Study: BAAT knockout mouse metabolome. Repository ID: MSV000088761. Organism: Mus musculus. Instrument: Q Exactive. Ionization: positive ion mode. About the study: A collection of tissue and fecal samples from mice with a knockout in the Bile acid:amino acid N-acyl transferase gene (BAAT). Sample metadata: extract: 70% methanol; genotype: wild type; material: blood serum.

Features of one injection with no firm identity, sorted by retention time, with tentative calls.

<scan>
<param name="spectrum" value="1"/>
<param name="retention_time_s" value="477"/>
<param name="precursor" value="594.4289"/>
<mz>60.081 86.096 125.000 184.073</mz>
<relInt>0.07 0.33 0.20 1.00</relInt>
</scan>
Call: Small ions: 86.096 C5H12N+, 60.081 C3H10N+. No confident formula. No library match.

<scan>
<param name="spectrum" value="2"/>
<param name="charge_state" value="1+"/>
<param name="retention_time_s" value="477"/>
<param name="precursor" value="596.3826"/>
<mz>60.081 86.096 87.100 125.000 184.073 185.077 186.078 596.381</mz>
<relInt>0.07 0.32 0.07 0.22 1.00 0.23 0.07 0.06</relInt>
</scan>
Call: Likely the lipid PC 21:1;O (C29H57NO9P, [M]+). What was isolated is the M+2 isotope of that ion. Confidence 0.73.

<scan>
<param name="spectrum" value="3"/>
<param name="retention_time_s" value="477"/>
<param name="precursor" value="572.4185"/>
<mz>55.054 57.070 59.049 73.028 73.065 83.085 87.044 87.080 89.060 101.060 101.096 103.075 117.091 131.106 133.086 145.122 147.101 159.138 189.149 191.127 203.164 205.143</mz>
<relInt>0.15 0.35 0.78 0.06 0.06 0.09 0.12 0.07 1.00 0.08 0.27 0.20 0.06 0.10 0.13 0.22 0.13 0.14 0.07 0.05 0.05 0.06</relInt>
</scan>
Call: Small ions: 159.138 C9H19O2+, 147.101 C7H15O3+, 145.122 C8H17O2+, 133.086 C6H13O3+, 131.106 C7H15O2+, 117.091 C6H13O2+, 103.075 C5H11O2+, 101.096 C6H13O+, 101.060 C5H9O2+, 89.060 C4H9O2+, 87.080 C5H11O+, 87.044 C4H7O2+, 83.085 C6H11+, 73.065 C4H9O+, 73.028 C3H5O2+, 59.049 C3H7O+, 57.070 C4H9+, 55.054 C4H7+. Possible markers: 89.060 (polyethylene glycol unit). No confident formula. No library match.

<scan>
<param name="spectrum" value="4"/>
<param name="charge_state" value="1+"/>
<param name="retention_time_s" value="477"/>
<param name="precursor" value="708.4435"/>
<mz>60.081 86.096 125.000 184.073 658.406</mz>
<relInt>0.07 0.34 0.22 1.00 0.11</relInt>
<ion>"C3H10N+" "C5H12N+" "C2H6O4P+" "C5H15NO4P+" "C34H61NO9P+"</ion>
</scan>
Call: Best ion formula, uncertain: C35H67NO11P+.

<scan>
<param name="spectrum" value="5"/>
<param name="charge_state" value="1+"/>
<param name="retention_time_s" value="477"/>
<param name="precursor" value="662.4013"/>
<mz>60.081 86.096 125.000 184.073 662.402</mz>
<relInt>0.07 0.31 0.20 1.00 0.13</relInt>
<ion>"C3H10N+" "C5H12N+" "C2H6O4P+" "C5H15NO4P+" "C33H61NO10P+ precursor"</ion>
</scan>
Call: Best ion formula, uncertain: C33H61NO10P+.

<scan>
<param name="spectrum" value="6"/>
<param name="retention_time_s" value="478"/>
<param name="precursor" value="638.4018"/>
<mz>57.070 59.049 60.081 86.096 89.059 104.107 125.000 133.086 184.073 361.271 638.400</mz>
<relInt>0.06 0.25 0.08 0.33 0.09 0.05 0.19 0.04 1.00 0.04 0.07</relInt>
<ion>"C4H9+" "C3H7O+" "C3H10N+" "C5H12N+" "C4H9O2+" "C5H14NO+" "C2H6O4P+" "C6H13O3+" "C5H15NO4P+" "" "C31H61NO10P+ precursor"</ion>
</scan>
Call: A weak lead: PC 23:1;O2, C31H60NO10P, [M+H]+. Confidence 0.62.

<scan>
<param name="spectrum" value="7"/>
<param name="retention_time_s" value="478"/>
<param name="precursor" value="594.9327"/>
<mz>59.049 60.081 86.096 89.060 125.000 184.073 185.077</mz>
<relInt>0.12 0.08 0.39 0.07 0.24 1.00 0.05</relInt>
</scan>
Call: Small ions: 89.060 C4H9O2+, 86.096 C5H12N+, 60.081 C3H10N+, 59.049 C3H7O+. No confident formula. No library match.

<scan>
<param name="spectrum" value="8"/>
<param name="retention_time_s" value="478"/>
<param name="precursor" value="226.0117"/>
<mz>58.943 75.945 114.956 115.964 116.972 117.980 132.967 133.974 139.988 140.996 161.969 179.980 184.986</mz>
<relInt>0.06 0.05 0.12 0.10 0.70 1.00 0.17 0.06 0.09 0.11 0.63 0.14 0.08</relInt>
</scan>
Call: Likely inorganic or metal-containing ion. Confidence 0.80.

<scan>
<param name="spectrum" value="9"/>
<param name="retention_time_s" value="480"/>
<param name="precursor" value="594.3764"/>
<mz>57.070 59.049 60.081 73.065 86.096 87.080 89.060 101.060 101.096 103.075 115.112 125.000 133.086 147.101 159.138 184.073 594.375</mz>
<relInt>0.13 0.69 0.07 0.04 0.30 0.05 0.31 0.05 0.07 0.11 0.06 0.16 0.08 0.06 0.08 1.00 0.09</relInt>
<ion>"C4H9+" "C3H7O+" "C3H10N+" "C4H9O+" "C5H12N+" "C5H11O+" "C4H9O2+" "C5H9O2+" "C6H13O+" "C5H11O2+" "C7H15O+" "C2H6O4P+" "C6H13O3+" "C7H15O3+" "C9H19O2+" "C5H15NO4P+" "C29H57NO9P+ precursor"</ion>
</scan>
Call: Likely the lipid PC 21:1;O (C29H56NO9P, [M+H]+). Confidence 0.75.

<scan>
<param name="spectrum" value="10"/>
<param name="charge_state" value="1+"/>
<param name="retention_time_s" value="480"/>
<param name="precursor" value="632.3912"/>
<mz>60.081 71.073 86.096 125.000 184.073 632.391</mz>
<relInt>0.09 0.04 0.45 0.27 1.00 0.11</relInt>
<ion>"C3H10N+" "" "C5H12N+" "C2H6O4P+" "C5H15NO4P+" "C32H59NO9P+ precursor"</ion>
</scan>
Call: Ion formula C32H59NO9P+; adduct and structure open. Likely class: Glycerophospholipids. Confidence 0.96.
Chance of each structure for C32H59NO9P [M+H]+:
- CCCCCCCCCCCCCCCC(=O)OCC(COP(=O)(O)OCC[N+](C)(C)C)OC(=O)CCCc1ccco1 (21%)
- none of these (79%)

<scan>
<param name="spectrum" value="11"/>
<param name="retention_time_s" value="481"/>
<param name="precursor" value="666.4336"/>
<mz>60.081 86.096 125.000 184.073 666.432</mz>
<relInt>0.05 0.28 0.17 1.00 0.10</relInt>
<ion>"C3H10N+" "C5H12N+" "C2H6O4P+" "C5H15NO4P+" "C33H65NO10P+ precursor"</ion>
</scan>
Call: A weak lead: PC 25:1;O2, C33H64NO10P, [M+H]+. Confidence 0.70.

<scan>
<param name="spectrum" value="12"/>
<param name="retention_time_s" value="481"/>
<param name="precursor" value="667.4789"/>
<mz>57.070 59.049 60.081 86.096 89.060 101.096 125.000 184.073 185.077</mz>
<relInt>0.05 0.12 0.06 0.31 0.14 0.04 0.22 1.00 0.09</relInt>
<ion>"C4H9+" "C3H7O+" "C3H10N+" "C5H12N+" "" "C6H13O+" "C2H6O4P+" "C5H15NO4P+" ""</ion>
</scan>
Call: Likely formula C37H67N2O6P ([M+H]+, ion C37H68N2O6P+). Confidence 0.71.

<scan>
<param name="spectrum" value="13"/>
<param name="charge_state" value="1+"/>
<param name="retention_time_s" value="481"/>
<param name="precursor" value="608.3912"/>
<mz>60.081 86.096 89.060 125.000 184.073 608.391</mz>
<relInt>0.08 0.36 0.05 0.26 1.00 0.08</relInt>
<ion>"C3H10N+" "C5H12N+" "C4H9O2+" "C2H6O4P+" "C5H15NO4P+" "C30H59NO9P+ precursor"</ion>
</scan>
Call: A weak lead: PC 22:1;O, C30H58NO9P, [M+H]+. Confidence 0.80.

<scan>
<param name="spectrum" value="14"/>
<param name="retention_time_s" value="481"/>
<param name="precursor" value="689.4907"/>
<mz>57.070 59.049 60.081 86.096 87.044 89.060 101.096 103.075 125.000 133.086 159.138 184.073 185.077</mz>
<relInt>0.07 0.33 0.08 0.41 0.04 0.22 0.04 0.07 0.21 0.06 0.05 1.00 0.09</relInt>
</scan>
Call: Small ions: 159.138 C9H19O2+, 133.086 C6H13O3+, 103.075 C5H11O2+, 89.060 C4H9O2+, 86.096 C5H12N+, 60.081 C3H10N+, 59.049 C3H7O+, 57.070 C4H9+. Possible markers: 89.060 (polyethylene glycol unit). No confident formula. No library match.

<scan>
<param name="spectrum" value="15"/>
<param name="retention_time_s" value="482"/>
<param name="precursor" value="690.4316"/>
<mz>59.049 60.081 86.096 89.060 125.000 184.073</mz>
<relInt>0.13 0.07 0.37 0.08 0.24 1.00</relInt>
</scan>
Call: Candidate ion formulas, none certain: C35H65NO10P+ 0.53. If right, neutral C35H64NO10P, [M+H]+. Under C35H65NO10P+: peaks explained: 184.073 C5H15NO4P+, 125.000 C2H6O4P+, 86.096 C5H12N+, 60.081 C3H10N+, 59.049 C3H7O+. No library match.

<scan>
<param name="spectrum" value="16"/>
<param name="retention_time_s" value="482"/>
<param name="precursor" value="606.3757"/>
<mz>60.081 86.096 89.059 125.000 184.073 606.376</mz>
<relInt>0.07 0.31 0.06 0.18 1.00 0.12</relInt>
<ion>"C3H10N+" "C5H12N+" "C4H9O2+" "C2H6O4P+" "C5H15NO4P+" "C30H57NO9P+ precursor"</ion>
</scan>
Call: A weak lead: PC 22:2;O, C30H56NO9P, [M+H]+. Confidence 0.56.

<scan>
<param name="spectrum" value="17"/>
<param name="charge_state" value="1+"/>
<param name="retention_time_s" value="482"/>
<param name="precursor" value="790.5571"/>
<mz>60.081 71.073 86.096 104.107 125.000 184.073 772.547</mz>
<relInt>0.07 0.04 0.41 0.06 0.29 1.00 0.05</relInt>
<ion>"C3H10N+" "" "C5H12N+" "C5H14NO+" "C2H6O4P+" "C5H15NO4P+" "C42H79NO9P+"</ion>
</scan>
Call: A weak lead: PC 34:2;O2, C42H80NO10P, [M+H]+. Confidence 0.64.

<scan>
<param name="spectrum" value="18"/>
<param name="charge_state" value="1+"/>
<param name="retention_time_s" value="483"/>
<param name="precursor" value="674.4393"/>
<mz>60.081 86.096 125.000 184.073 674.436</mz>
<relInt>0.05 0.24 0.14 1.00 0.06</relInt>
<ion>"C3H10N+" "C5H12N+" "C2H6O4P+" "C5H15NO4P+" "C35H65NO9P+ precursor"</ion>
</scan>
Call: Best ion formula, uncertain: C35H65NO9P+. Likely class: Glycerophospholipids. Confidence 0.90.

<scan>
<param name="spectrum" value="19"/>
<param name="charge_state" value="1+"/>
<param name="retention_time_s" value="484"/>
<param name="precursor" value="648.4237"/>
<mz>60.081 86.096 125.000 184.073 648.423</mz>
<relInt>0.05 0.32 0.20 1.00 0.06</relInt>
<ion>"C3H10N+" "C5H12N+" "C2H6O4P+" "C5H15NO4P+" "C33H63NO9P+ precursor"</ion>
</scan>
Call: Best ion formula, uncertain: C33H63NO9P+.

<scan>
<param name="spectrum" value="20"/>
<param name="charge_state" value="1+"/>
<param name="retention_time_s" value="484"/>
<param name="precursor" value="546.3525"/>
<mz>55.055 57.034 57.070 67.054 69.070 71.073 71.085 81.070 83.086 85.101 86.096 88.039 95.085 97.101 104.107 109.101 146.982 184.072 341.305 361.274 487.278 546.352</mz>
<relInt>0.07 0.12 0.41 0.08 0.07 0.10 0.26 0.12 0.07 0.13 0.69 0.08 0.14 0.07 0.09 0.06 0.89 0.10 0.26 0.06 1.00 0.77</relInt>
<ion>"C4H7+" "C3H5O+" "C4H9+" "C5H7+" "C5H9+" "" "C5H11+" "C6H9+" "C6H11+" "C6H13+" "C5H12N+" "C3H6NO2+" "C7H11+" "C7H13+" "C5H14NO+" "C8H13+" "C2H5NaO4P+" "" "C21H41O3+" "C23H37O3+" "C23H45NaO7P+" "C26H54NNaO7P+ precursor"</ion>
</scan>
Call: Likely formula C26H54NO7P ([M+Na]+, ion C26H54NNaO7P+). Confidence 0.98.

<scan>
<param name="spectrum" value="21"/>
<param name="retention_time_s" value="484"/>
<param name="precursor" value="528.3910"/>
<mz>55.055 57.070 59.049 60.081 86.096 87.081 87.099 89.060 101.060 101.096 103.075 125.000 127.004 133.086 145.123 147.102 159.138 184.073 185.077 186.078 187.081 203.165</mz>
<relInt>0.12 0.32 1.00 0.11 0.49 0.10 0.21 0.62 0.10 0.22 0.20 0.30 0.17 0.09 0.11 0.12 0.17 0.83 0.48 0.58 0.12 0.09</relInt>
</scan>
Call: Small ions: 159.138 C9H19O2+, 133.086 C6H13O3+, 103.075 C5H11O2+, 101.096 C6H13O+, 101.060 C5H9O2+, 89.060 C4H9O2+, 87.081 C5H11O+, 86.096 C5H12N+, 60.081 C3H10N+, 59.049 C3H7O+, 57.070 C4H9+, 55.055 C4H7+. Possible markers: 89.060 (polyethylene glycol unit). No confident formula. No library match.

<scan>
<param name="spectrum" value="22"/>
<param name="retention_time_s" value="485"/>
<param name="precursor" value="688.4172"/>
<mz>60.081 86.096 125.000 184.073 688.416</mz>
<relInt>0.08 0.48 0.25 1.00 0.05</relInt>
<ion>"C3H10N+" "C5H12N+" "" "" "C33H64NNaO10P+ precursor"</ion>
</scan>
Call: Best ion formula, uncertain: C33H64NNaO10P+. This ion alone may not settle the call. Confidence 0.77.
